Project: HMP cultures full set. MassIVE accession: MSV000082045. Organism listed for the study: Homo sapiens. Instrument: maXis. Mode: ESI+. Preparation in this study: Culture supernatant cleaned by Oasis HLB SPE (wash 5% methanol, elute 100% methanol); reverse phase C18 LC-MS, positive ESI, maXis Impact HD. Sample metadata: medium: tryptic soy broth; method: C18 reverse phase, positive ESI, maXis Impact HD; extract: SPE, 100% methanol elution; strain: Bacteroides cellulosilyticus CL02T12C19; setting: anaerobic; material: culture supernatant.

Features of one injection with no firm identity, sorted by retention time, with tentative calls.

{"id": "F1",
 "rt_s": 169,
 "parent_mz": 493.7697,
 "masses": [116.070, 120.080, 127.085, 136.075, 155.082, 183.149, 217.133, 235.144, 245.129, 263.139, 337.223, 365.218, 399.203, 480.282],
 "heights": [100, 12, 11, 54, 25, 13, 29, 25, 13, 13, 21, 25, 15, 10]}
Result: By mass alone: 116.070 C5H10NO2+.

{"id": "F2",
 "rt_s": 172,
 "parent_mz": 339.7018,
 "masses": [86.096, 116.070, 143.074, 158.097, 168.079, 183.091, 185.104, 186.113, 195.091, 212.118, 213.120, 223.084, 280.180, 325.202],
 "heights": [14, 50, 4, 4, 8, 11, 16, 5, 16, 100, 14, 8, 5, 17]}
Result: By mass alone: 116.070 C5H10NO2+, 86.096 C5H12N+.

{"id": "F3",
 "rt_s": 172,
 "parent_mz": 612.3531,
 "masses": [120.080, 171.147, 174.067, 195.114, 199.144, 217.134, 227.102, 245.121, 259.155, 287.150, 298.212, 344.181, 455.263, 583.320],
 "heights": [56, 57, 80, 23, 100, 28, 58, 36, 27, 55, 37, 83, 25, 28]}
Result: By mass alone: 120.080 C8H10N+.

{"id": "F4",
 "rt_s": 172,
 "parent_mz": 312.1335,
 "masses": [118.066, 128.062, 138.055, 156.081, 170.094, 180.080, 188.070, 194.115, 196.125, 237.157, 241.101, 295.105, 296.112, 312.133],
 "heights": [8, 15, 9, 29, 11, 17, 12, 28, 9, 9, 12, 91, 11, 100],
 "assignment": ["", "C10H8+•", "C7H8NO2+ (C10H10N2O lost)", "C11H10N+ (C6H8N2O3 lost)", "", "C13H10N+ (C4H8N2O3 lost)", "C11H10NO2+ (C6H8N2O lost)", "", "", "", "", "C17H15N2O3+ (NH3 lost)", "", "precursor"]}
Result: Likely formula C17H17N3O3 ([M+H]+, ion C17H18N3O3+).

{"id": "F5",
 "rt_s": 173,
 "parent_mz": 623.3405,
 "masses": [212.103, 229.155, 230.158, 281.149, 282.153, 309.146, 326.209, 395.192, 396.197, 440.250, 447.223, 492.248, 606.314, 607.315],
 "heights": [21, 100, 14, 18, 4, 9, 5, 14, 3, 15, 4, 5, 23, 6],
 "assignment": ["C9H14N3O3+", "C11H21N2O3+", "", "", "", "", "", "C18H27N4O6+", "", "", "", "", "C29H44N5O9+ (NH3 lost)", ""]}
Result: Likely formula C29H46N6O9 ([M+H]+, ion C29H47N6O9+).

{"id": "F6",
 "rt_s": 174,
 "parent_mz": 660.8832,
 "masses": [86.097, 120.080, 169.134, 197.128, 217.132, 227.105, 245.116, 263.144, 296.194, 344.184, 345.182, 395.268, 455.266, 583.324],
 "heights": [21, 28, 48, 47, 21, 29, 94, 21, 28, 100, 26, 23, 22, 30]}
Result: By mass alone: 120.080 C8H10N+, 86.097 C5H12N+.

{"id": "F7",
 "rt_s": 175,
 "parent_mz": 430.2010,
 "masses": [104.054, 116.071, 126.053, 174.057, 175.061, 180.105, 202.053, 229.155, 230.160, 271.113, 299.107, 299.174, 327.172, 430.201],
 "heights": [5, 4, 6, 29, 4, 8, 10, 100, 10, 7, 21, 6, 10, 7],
 "assignment": ["", "", "", "C7H12NO2S+", "", "C7H18NO2S+", "C8H12NO3S+", "C11H21N2O3+", "", "C17H19OS+ (C2H13N3O5 lost)", "", "C18H23N2O2+ (CH9NO4S lost)", "C16H27N2O3S+ (C3H5NO3 lost)", "precursor"]}
Result: Likely formula C19H31N3O6S ([M+H]+, ion C19H32N3O6S+). Likely class: Carboxylic acids and derivatives.

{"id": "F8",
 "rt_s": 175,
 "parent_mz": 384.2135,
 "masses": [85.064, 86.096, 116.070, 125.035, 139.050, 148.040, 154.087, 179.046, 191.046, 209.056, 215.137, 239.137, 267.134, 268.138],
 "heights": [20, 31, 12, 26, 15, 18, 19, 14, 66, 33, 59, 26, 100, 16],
 "assignment": ["C5H9O+", "C5H12N+", "C5H10NO2+", "C5H5N2O2+", "C6H7N2O2+", "C8H6NO2+", "", "C8H7N2O3+", "C9H7N2O3+ (C9H23NO3 lost)", "C9H9N2O4+ (C9H21NO2 lost)", "C10H19N2O3+ (C8H11NO3 lost)", "C12H19N2O3+ (C6H11NO3 lost)", "C13H19N2O4+ (C5H11NO2 lost)", ""]}
Result: Ion formula probably C18H30N3O6+. This scan alone may not settle the call.

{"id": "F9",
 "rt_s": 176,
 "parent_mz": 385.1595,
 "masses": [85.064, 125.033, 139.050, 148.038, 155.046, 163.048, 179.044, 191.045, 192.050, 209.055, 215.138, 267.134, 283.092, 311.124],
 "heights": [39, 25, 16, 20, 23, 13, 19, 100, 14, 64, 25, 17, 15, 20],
 "assignment": ["C5H9O+", "C5H5N2O2+", "C6H7N2O2+", "", "", "", "C8H7N2O3+", "C9H7N2O3+ (C8H18O5 lost)", "", "C9H9N2O4+ (C8H16O4 lost)", "C10H19N2O3+ (C7H6O5 lost)", "C13H19N2O4+ (C4H6O4 lost)", "C12H15N2O6+ (C5H10O2 lost)", "C14H19N2O6+ (C3H6O2 lost)"]}
Result: Ion formula probably C17H25N2O8+. The call may need more than this one scan.

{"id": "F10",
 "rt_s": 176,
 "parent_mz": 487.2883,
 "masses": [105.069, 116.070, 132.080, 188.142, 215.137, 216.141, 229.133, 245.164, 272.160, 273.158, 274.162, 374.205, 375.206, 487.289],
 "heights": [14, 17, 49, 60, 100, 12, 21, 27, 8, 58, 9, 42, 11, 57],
 "assignment": ["C8H9+", "C5H10NO2+", "C9H10N+", "C13H18N+", "C10H19N2O3+", "", "C14H17N2O+", "C15H21N2O+", "C12H22N3O4+", "C16H21N2O2+", "", "C20H28N3O4+ (C6H11NO lost)", "", "precursor"]}
Result: Likely formula C26H38N4O5 ([M+H]+, ion C26H39N4O5+).

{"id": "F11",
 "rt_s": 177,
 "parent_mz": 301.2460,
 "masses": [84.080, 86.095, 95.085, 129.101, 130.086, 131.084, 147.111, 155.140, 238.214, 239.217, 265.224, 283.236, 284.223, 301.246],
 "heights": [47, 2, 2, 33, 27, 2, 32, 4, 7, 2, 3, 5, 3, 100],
 "assignment": ["C5H10N+", "C5H12N+", "C7H11+", "C6H13N2O+ (C10H20O2 lost)", "C6H12NO2+ (C10H21NO lost)", "C10H11+ (C6H22N2O3 lost)", "", "", "", "", "", "C16H31N2O2+ (H2O lost)", "C16H30NO3+ (NH3 lost)", "precursor"]}
Result: Tentatively Lys-C10:0, CCCCCCCCCC(=O)NC(CCCCN)C(=O)O (C16H32N2O3, [M+H]+). Likely class: Carboxylic acids and derivatives.
Chance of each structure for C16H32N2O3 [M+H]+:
Lys-C10:0, CCCCCCCCCC(=O)NC(CCCCN)C(=O)O: 0.63
other: 0.37

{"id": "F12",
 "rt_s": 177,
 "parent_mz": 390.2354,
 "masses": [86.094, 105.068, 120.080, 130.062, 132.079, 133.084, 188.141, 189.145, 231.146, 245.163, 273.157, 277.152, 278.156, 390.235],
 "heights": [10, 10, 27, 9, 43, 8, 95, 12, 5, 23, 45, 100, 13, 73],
 "assignment": ["", "", "C8H10N+", "", "", "", "C13H18N+", "", "", "C15H21N2O+ (C6H11NO3 lost)", "C16H21N2O2+ (C5H11NO2 lost)", "", "", "precursor"]}
Result: Ion formula probably C21H32N3O4+.

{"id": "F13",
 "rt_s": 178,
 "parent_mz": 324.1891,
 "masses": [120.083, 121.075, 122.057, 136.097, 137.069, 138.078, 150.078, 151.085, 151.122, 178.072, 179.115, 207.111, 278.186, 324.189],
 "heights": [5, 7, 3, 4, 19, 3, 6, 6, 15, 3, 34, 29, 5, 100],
 "assignment": ["", "C7H9N2+", "", "C5H14NO3+ (C11H12N2O lost)", "", "", "C8H10N2O+•", "", "C9H15N2+ (C7H11NO4 lost)", "", "", "C11H15N2O2+ (C5H11NO2 lost)", "C15H24N3O2+ (CH2O2 lost)", "precursor"]}
Result: Likely formula C16H25N3O4 ([M+H]+, ion C16H26N3O4+). Likely class: Carboxylic acids and derivatives.

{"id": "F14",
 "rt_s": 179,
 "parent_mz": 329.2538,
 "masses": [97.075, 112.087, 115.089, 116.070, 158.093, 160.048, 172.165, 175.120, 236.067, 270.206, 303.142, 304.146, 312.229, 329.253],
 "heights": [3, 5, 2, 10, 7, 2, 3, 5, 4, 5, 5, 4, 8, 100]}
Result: Likely formula C16H32N4O3 ([M+H]+, ion C16H33N4O3+).

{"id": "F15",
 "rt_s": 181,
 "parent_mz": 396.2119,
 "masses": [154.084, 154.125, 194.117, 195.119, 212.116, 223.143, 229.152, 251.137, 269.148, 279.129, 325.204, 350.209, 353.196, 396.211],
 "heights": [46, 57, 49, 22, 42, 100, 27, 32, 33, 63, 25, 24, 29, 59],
 "assignment": ["", "", "C11H16NO2+", "", "C13H14N3+ (C6H16O6 lost)", "C12H19N2O2+ (C7H11NO4 lost)", "", "C13H19N2O3+ (C6H11NO3 lost)", "C13H21N2O4+ (C6H9NO2 lost)", "", "", "", "", "precursor"]}
Result: Likely formula C19H29N3O6 ([M+H]+, ion C19H30N3O6+). This scan alone may not settle the call.

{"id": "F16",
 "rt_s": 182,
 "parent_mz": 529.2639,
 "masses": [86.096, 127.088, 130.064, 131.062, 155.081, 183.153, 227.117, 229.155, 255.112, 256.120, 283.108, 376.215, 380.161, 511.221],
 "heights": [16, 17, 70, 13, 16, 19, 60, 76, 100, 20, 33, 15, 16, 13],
 "assignment": ["C5H12N+", "", "C9H8N+", "", "C7H11N2O2+", "", "C14H15N2O+", "C11H21N2O3+", "C15H15N2O2+", "C15H16N2O2+•", "C16H15N2O3+", "C24H28N2O2+•", "", ""]}
Result: Ion formula probably C27H37N4O7+. This ion alone may not settle the call.

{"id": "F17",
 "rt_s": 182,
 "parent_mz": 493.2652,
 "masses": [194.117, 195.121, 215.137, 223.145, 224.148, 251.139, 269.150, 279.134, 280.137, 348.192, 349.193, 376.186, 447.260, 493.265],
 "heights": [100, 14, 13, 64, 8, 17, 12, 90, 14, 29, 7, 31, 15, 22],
 "assignment": ["C11H16NO2+", "", "C10H19N2O3+", "C12H19N2O2+", "", "C13H19N2O3+", "C13H21N2O4+", "C14H19N2O4+", "", "C18H26N3O4+ (C6H11NO3 lost)", "", "C19H26N3O5+ (C5H11NO2 lost)", "C23H35N4O5+ (CH2O2 lost)", "precursor"]}
Result: Likely formula C24H36N4O7 ([M+H]+, ion C24H37N4O7+).

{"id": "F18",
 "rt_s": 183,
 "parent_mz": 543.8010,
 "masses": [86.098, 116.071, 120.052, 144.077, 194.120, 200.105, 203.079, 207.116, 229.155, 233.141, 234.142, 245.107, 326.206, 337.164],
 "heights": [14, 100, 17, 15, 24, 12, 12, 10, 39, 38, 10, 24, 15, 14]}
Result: By mass alone: 116.071 C5H10NO2+.

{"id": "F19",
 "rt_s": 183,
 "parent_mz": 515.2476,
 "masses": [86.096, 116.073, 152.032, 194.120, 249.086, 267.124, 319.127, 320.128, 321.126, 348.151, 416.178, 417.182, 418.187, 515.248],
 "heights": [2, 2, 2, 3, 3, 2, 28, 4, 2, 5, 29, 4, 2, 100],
 "assignment": ["C5H12N+", "", "C5H7NNaO3+", "", "", "", "", "", "", "C15H23N3NaO5+ (C9H13NO2 lost)", "", "", "", "precursor"]}
Result: Likely formula C24H36N4O7 ([M+Na]+, ion C24H36N4NaO7+). This ion alone may not settle the call.

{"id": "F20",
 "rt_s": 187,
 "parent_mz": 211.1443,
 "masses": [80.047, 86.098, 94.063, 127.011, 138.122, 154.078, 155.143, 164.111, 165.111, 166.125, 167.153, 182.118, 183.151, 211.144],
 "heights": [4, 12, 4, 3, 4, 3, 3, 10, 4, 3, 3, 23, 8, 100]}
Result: Likely formula C11H18N2O2 ([M+H]+, ion C11H19N2O2+).

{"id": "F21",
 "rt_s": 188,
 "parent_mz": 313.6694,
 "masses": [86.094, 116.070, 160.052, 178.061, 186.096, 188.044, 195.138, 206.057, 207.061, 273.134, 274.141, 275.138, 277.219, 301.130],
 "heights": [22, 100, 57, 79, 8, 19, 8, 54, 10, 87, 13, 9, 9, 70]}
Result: Unassigned.

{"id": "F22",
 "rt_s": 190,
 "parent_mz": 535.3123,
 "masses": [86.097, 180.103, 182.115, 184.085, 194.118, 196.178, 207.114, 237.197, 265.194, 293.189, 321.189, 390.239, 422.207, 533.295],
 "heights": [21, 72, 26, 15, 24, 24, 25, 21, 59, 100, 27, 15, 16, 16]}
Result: By mass alone: 86.097 C5H12N+.

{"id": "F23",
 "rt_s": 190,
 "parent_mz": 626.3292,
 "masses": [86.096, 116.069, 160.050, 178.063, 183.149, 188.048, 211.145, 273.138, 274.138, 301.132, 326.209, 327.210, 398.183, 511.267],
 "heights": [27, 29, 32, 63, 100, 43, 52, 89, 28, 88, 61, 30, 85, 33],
 "assignment": ["C5H12N+", "C5H10NO2+", "C8H6N3O+", "C10H10O3+•", "C10H19N2O+", "", "C11H19N2O2+", "", "C11H20N3O5+", "C20H17N2O+", "", "", "C20H24N5O4+", ""]}
Result: Likely formula C31H43N7O7 ([M+H]+, ion C31H44N7O7+). Likely class: Carboxylic acids and derivatives. This scan alone may not settle the call.

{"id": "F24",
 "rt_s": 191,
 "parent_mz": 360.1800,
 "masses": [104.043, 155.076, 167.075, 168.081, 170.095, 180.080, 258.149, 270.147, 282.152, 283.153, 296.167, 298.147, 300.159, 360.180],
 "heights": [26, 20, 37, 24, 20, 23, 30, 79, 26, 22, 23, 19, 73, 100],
 "assignment": ["", "", "", "C12H10N+ (C8H16O5 lost)", "C12H12N+ (C8H14O5 lost)", "C13H10N+ (C7H16O5 lost)", "C16H20NO2+ (C4H6O3 lost)", "C17H20NO2+ (C3H6O3 lost)", "", "C15H23O5+ (C5H3N lost)", "", "", "C18H22NO3+ (C2H4O2 lost)", "precursor"]}
Result: Ion formula probably C20H26NO5+.

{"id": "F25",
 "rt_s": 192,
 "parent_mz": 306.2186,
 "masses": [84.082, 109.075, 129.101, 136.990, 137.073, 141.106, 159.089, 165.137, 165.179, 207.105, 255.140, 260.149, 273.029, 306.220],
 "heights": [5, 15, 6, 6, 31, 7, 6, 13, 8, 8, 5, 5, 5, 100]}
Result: By mass alone: 84.082 C5H10N+.

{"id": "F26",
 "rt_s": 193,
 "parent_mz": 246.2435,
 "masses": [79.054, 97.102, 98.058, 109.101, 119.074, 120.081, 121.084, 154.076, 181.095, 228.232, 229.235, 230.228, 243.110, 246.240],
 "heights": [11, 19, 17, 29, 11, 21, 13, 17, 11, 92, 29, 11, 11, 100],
 "assignment": ["C6H7+ (C8H25NO2 lost)", "C7H13+ (C7H19NO2 lost)", "", "C8H13+ (C6H19NO2 lost)", "", "", "", "", "", "C14H30NO+ (H2O lost)", "", "", "", "precursor"]}
Result: Ion formula probably C14H32NO2+.

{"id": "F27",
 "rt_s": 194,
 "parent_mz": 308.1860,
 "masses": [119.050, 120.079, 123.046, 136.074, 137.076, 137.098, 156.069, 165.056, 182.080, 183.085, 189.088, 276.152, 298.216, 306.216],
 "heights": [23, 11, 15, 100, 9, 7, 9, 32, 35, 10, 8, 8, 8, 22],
 "assignment": ["C8H7O+ (C9H19NO3 lost)", "", "", "C8H10NO+ (C9H16O3 lost)", "", "", "", "C12H7N+•", "C9H12NO3+ (C8H14O lost)", "", "", "", "", ""]}
Result: Tentatively Tyr-C8:0, CCCCCCCC(=O)NC(Cc1ccc(O)cc1)C(=O)O or a related isomer (C17H25NO4, [M+H]+). Likely class: Carboxylic acids and derivatives.
Chance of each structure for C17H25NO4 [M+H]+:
Tyr-C8:0, CCCCCCCC(=O)NC(Cc1ccc(O)cc1)C(=O)O: 0.21
other: 0.79

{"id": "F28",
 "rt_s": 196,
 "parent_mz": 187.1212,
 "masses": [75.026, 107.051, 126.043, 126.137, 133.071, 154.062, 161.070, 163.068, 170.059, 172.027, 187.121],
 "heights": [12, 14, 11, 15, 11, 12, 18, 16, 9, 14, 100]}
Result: Ion formula probably C10H16N2Na+. This ion alone may not settle the call. Much of the strong signal is not assigned to this ion.

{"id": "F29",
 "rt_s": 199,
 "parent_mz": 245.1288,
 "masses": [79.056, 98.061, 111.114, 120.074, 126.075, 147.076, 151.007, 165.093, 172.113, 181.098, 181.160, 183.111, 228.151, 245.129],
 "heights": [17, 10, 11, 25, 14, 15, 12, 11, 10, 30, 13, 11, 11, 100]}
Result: Ion formula probably C14H17N2O2+. This scan alone may not settle the call.
